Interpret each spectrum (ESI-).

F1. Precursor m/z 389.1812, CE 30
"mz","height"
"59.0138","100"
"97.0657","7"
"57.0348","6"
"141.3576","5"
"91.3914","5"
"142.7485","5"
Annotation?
Composition C18H29O9-; not identified further. The spectrum may be mixed. tR 8.0 min.

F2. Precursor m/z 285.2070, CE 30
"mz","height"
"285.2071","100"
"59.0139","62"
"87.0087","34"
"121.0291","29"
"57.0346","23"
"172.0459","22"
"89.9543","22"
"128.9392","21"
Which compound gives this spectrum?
Assigned ions: 121.0291 C7H5O2-, 87.0087 C3H3O3-, 59.0139 C2H3O2-, 57.0346 C3H5O-. Best ion formula, uncertain: C16H29O4-. The spectrum may be mixed. tR 8.0 min.

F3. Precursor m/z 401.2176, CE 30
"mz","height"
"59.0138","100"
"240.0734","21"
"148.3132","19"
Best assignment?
Composition C20H33O8-; not identified further. A better scan would help confirm this. The spectrum may be mixed. tR 8.0 min.

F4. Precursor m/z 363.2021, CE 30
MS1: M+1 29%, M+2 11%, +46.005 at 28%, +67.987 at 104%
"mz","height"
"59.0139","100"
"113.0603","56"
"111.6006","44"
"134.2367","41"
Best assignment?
Fragments: 113.0603 C6H9O2-, 59.0139 C2H3O2-. Composition C17H31O8-; not identified further. tR 8.0 min.

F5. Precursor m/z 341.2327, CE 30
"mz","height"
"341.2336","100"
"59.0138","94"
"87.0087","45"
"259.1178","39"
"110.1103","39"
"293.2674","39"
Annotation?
Composition C19H33O5-; not identified further. A better scan would help confirm this. The spectrum may be mixed. tR 8.0 min.

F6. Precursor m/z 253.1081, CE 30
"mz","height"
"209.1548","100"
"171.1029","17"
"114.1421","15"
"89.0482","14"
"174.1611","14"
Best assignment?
Best ion formula, uncertain: C13H17O5-. This ion alone may not settle the call. The spectrum may be mixed. tR 8.0 min.

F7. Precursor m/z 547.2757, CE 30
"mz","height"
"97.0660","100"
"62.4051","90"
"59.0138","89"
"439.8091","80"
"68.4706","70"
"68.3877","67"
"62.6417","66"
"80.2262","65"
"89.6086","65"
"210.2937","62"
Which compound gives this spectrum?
Best ion formula, uncertain: C26H43O12-. This ion alone may not settle the call. Some main peaks are unassigned, so the spectrum may be mixed. The spectrum may be mixed. tR 8.0 min.

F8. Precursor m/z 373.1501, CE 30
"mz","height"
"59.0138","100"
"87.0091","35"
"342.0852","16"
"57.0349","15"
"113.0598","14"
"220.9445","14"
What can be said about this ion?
Composition C17H25O9-; not identified further. A better scan would help confirm this. The spectrum may be mixed. tR 8.0 min.

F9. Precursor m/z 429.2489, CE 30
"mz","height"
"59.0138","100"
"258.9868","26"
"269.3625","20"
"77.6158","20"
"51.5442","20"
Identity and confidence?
Best ion formula, uncertain: C22H37O8-. A better scan would help confirm this. The spectrum may be mixed. tR 8.0 min.

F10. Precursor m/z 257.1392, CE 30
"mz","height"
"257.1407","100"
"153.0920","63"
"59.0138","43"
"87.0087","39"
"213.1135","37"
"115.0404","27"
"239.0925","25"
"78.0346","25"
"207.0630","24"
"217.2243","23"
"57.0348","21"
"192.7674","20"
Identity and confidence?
Fragments: 213.1135 C11H17O4-, 153.0920 C9H13O2-, 115.0404 C5H7O3-, 87.0087 C3H3O3-, 59.0138 C2H3O2-, 57.0348 C3H5O-. Best ion formula, uncertain: C13H21O5-. The spectrum may be mixed. tR 8.0 min.

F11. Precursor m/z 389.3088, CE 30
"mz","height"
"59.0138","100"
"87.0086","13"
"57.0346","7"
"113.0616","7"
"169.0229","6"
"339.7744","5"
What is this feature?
Formula candidates: C22H45O3S- (score 0.45, explains 69%). The spectrum may be mixed. tR 8.0 min.

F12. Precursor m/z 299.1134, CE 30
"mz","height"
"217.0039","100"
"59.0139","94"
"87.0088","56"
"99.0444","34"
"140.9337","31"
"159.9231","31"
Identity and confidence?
Best ion formula, uncertain: C14H19O7-. A better scan would help confirm this. The spectrum may be mixed. tR 8.0 min.

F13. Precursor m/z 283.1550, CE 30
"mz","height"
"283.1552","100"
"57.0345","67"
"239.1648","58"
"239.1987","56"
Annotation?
Precursor loses CO2 to 239.1648. Tentatively Dihydroartemisinin, CC1CCC2C(C)C(O)OC3OC4(C)CCC1C32OO4 or a related isomer (C15H24O5, [M-H]-). The spectrum may be mixed. tR 8.1 min.
Candidates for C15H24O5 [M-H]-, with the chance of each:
  Dihydroartemisinin, CC1CCC2C(C)C(O)OC3OC4(C)CCC1C32OO4: 0.27
  CC1CCC2(C(C)C(=O)O)OC2C(C)C1CCC(=O)O: 0.05
  not listed: 0.68

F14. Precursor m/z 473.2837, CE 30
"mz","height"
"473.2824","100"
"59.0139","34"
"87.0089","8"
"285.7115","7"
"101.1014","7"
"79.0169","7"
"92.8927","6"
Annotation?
Unknown. The spectrum may be mixed. tR 8.1 min.

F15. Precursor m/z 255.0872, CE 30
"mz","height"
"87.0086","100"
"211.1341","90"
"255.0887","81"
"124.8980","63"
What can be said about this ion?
Best ion formula, uncertain: C12H15O6-. A better scan would help confirm this. The spectrum may be mixed. tR 8.1 min.

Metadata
Source: Caenorhabditis elegans
Acquired on: Thermo Orbitrap ID-X Tribrid
Study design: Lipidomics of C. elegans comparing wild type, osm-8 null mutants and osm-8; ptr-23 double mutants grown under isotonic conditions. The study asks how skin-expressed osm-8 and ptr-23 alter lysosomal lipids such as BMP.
Material: whole worms (day 1 adults)
Method: negative mode lipidomics, C18
Medium: NGM plates with OP50, 51 mM NaCl
Genotype: osm-8(dr170) mutant
Time: day 1 adult
Data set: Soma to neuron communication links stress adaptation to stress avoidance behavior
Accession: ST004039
